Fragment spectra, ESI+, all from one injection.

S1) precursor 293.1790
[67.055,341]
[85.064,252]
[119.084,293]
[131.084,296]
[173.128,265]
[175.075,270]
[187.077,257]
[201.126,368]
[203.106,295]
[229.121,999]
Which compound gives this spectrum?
Low-mass fragments fit 67.055 C5H7+. Eluted at 1170 s.

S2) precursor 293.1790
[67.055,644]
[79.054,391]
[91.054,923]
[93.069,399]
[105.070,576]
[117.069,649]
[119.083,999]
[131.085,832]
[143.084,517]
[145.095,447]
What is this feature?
Low-mass fragments fit 105.070 C8H9+, 91.054 C7H7+, 79.054 C6H7+, 67.055 C5H7+. Eluted at 1170 s.

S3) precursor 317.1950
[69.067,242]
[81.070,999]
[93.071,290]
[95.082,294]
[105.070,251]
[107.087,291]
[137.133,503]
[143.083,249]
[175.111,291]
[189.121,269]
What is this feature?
Composition C16H29O6+; not identified further. This ion alone may not settle the call. Some main peaks are unassigned, so the spectrum may be mixed. Eluted at 1173 s.

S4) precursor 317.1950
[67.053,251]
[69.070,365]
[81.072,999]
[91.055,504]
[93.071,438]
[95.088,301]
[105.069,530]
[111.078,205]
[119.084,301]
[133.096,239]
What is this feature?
Composition C16H29O6+; not identified further. This ion alone may not settle the call. Some main peaks are unassigned, so the spectrum may be mixed. Eluted at 1174 s.

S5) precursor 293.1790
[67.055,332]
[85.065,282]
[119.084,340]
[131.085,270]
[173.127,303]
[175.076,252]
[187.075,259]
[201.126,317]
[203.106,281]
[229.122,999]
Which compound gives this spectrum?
Low-mass fragments fit 67.055 C5H7+. Eluted at 1175 s.

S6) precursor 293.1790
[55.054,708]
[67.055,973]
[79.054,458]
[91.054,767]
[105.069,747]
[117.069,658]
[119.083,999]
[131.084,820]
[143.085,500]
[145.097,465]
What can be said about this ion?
Low-mass fragments fit 105.069 C8H9+, 91.054 C7H7+, 79.054 C6H7+, 67.055 C5H7+, 55.054 C4H7+. Eluted at 1176 s.

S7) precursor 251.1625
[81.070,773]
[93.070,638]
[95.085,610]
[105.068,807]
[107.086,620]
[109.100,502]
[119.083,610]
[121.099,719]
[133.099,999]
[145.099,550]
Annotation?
Likely formula C15H22O3 ([M+H]+, ion C15H23O3+). Confidence 0.74. Eluted at 1182 s.
Peaks: 81.070 C6H9+ | 93.070 C7H9+ | 95.085 C7H11+ | 105.068 C8H9+ | 107.086 C8H11+ | 109.100 C8H13+

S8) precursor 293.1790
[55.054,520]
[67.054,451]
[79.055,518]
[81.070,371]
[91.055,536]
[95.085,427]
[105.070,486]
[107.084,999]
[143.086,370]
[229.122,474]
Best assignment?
Low-mass fragments fit 143.086 C11H11+, 105.070 C8H9+, 91.055 C7H7+, 81.070 C6H9+, 79.055 C6H7+, 67.054 C5H7+, 55.054 C4H7+. Eluted at 1184 s.

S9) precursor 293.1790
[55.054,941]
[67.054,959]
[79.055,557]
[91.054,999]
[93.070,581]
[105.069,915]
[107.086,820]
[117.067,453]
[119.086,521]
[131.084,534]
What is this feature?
Low-mass fragments fit 107.086 C8H11+, 93.070 C7H9+, 91.054 C7H7+, 55.054 C4H7+. Eluted at 1185 s.

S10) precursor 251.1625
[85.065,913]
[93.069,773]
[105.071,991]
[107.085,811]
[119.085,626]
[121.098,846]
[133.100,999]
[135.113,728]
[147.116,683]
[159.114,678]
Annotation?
Likely formula C15H22O3 ([M+H]+, ion C15H23O3+). Confidence 0.73. Eluted at 1190 s.
Peaks: 85.065 C5H9O+ | 93.069 C7H9+ | 107.085 C8H11+ | 119.085 C9H11+ | 147.116 C11H15+

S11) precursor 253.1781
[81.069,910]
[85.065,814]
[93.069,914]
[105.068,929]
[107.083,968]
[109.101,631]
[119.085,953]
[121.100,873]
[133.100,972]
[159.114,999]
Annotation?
Composition C15H25O3+; not identified further. Confidence 1.00. Eluted at 1194 s.
Peaks: 81.069 C6H9+ | 85.065 C5H9O+ | 93.069 C7H9+ | 105.068 C8H9+ | 107.083 C8H11+ | 109.101 C8H13+ | 119.085 C9H11+

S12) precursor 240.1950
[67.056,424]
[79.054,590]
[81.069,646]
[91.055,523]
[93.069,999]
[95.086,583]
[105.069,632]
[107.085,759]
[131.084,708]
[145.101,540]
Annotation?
Best ion formula, uncertain: C14H26NO2+. Confidence 0.78. Eluted at 1196 s.
Peaks: 79.054 C6H7+ | 81.069 C6H9+ | 91.055 C7H7+ | 93.069 C7H9+ | 95.086 C7H11+ | 105.069 C8H9+ | 107.085 C8H11+

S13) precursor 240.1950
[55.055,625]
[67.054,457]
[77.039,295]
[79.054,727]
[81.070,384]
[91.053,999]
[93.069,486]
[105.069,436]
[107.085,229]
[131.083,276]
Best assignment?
Best ion formula, uncertain: C14H26NO2+. A better scan would help confirm this. Confidence 0.76. Eluted at 1196 s.
Peaks: 55.055 C4H7+ | 67.054 C5H7+ | 77.039 C6H5+ | 79.054 C6H7+ | 81.070 C6H9+ | 91.053 C7H7+ | 93.069 C7H9+ | 105.069 C8H9+ | 107.085 C8H11+

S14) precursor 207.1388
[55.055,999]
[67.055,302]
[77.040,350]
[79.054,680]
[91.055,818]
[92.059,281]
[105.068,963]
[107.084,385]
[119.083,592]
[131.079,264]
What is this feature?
Best ion formula, uncertain: C13H19O2+. A better scan would help confirm this. Confidence 0.77. Eluted at 1205 s.
Peaks: 55.055 C4H7+ | 67.055 C5H7+ | 79.054 C6H7+ | 91.055 C7H7+ | 105.068 C8H9+ | 107.084 C8H11+

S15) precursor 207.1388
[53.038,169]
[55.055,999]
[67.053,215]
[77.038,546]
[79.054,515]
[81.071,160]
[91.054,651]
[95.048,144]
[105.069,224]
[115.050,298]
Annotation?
Best ion formula, uncertain: C13H19O2+. Confidence 0.57. Eluted at 1206 s.
Peaks: 53.038 C4H5+ | 55.055 C4H7+ | 67.053 C5H7+ | 77.038 C6H5+ | 79.054 C6H7+ | 81.071 C6H9+ | 91.054 C7H7+ | 95.048 C6H7O+ | 105.069 C8H9+

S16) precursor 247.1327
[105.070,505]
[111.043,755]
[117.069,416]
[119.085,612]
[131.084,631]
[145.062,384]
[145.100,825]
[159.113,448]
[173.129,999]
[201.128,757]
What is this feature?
Composition C15H19O3+; not identified further. Confidence 1.00. Eluted at 1206 s.
Peaks: 105.070 C8H9+ | 111.043 C6H7O2+ | 117.069 C9H9+ | 119.085 C9H11+ | 201.128 C14H17O+

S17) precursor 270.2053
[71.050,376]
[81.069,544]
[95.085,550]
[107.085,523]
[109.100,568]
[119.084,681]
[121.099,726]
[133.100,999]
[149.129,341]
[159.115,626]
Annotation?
Likely formula C15H24O3 ([M+NH4]+, ion C15H28NO3+). Confidence 0.84. Eluted at 1214 s.
Peaks: 71.050 C4H7O+ | 81.069 C6H9+ | 95.085 C7H11+ | 107.085 C8H11+ | 109.100 C8H13+ | 119.084 C9H11+ | 159.115 C12H15+

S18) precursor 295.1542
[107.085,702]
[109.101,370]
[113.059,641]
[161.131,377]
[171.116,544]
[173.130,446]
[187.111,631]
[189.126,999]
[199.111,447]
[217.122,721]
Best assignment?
Best ion formula, uncertain: C16H23O5+. Confidence 0.55. Eluted at 1215 s.
Peaks: 107.085 C8H11+ | 109.101 C8H13+ | 113.059 C6H9O2+ | 161.131 C12H17+ | 171.116 C13H15+ | 173.130 C13H17+ | 187.111 C13H15O+ | 189.126 C13H17O+ | 199.111 C14H15O+ | 217.122 C14H17O2+

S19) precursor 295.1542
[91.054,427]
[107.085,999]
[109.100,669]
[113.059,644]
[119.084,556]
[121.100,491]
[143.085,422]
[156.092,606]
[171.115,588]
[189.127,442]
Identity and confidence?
Likely formula C16H22O5 ([M+H]+, ion C16H23O5+). Confidence 0.76. Eluted at 1216 s.
Peaks: 91.054 C7H7+ | 107.085 C8H11+ | 109.100 C8H13+ | 113.059 C6H9O2+ | 119.084 C9H11+ | 143.085 C11H11+ | 171.115 C13H15+ | 189.127 C13H17O+

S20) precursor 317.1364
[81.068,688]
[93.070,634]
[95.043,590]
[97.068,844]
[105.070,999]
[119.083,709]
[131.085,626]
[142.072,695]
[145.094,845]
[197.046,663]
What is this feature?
Best ion formula, uncertain: C18H21O5+. Some main peaks are unassigned, so the spectrum may be mixed. Eluted at 1220 s.

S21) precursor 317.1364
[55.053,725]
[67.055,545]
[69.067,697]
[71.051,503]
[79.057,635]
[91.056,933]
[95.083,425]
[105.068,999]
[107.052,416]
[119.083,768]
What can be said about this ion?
Best ion formula, uncertain: C16H22NaO5+. This ion alone may not settle the call. Confidence 0.68. Eluted at 1220 s.
Peaks: 55.053 C4H7+ | 67.055 C5H7+

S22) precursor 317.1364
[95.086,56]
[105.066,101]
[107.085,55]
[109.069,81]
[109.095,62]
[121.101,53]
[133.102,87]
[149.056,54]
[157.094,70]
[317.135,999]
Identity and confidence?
Best ion formula, uncertain: C18H21O5+. A better scan would help confirm this. Eluted at 1221 s.

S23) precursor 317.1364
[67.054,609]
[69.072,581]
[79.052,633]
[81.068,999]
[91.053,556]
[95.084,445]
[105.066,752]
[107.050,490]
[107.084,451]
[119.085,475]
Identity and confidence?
Low-mass fragments fit 119.085 C9H11+, 67.054 C5H7+. Eluted at 1222 s.

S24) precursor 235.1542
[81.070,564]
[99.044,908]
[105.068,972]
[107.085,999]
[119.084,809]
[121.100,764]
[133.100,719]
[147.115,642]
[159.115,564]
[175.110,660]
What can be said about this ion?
Best ion formula, uncertain: C11H23O5+. This spectrum alone may not be enough to confirm it. Confidence 0.60. Eluted at 1222 s.
Peaks: 81.070 C6H9+ | 99.044 C5H7O2+ | 105.068 C8H9+ | 107.085 C8H11+ | 119.084 C9H11+
Ranked candidates for C11H22O5 [M+H]+: 9,10,11-trihydroxyundecanoic acid, O=C(O)CCCCCCCC(O)C(O)CO (10%) | none of these (90%)

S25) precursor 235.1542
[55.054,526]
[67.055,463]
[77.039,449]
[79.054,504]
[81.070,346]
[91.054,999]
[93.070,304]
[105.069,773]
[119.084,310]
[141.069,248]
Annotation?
Ranked ion formulas (unconfirmed): C12H19N4O+ 0.27; C11H23O5+ 0.22; C12H27S2+ 0.17. Low-mass fragments fit 55.054 C4H7+. Eluted at 1223 s.

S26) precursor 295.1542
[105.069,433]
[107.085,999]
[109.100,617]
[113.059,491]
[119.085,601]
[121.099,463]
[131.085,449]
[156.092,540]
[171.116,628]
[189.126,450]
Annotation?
Likely formula C16H22O5 ([M+H]+, ion C16H23O5+). Confidence 0.77. Eluted at 1224 s.
Peaks: 105.069 C8H9+ | 107.085 C8H11+ | 109.100 C8H13+ | 113.059 C6H9O2+ | 119.085 C9H11+ | 171.116 C13H15+ | 189.126 C13H17O+

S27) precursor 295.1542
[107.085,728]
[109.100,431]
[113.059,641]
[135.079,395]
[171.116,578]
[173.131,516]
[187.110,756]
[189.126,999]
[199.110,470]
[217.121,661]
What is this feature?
Best ion formula, uncertain: C16H23O5+. Confidence 0.55. Eluted at 1227 s.
Peaks: 107.085 C8H11+ | 109.100 C8H13+ | 113.059 C6H9O2+ | 135.079 C9H11O+ | 171.116 C13H15+ | 173.131 C13H17+ | 187.110 C13H15O+ | 189.126 C13H17O+ | 199.110 C14H15O+ | 217.121 C14H17O2+

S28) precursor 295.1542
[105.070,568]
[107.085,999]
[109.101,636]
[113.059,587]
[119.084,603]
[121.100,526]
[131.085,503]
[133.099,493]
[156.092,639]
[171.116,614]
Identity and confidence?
Likely formula C16H22O5 ([M+H]+, ion C16H23O5+). Confidence 0.76. Eluted at 1227 s.
Peaks: 105.070 C8H9+ | 107.085 C8H11+ | 109.101 C8H13+ | 113.059 C6H9O2+ | 119.084 C9H11+ | 171.116 C13H15+

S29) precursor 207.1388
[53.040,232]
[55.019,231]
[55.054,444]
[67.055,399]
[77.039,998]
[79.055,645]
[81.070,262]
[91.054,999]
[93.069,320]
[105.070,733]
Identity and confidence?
Best ion formula, uncertain: C13H19O2+. Confidence 0.71. Eluted at 1231 s.
Peaks: 55.019 C3H3O+ | 55.054 C4H7+ | 67.055 C5H7+ | 77.039 C6H5+ | 79.055 C6H7+ | 81.070 C6H9+ | 91.054 C7H7+ | 93.069 C7H9+ | 105.070 C8H9+

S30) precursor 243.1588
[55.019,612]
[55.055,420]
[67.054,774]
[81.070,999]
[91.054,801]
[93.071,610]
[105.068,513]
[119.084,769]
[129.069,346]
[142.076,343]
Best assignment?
Likely formula C13H22O4 ([M+H]+, ion C13H23O4+). Confidence 0.75. Eluted at 1231 s.
Peaks: 55.019 C3H3O+ | 55.055 C4H7+ | 67.054 C5H7+ | 81.070 C6H9+ | 91.054 C7H7+ | 105.068 C8H9+ | 119.084 C9H11+

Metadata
Sample origin: Sarcandra hainanensis
MS platform: 6520B Q-TOF LC/MS
Preparation in this study: Plant extract analysed by UPLC-MS/MS on an Agilent 6520B Q-TOF in positive mode, with separate acquisitions for precursor ranges 200-400, 400-600 and 600-1000.
Material: plant extract
Study: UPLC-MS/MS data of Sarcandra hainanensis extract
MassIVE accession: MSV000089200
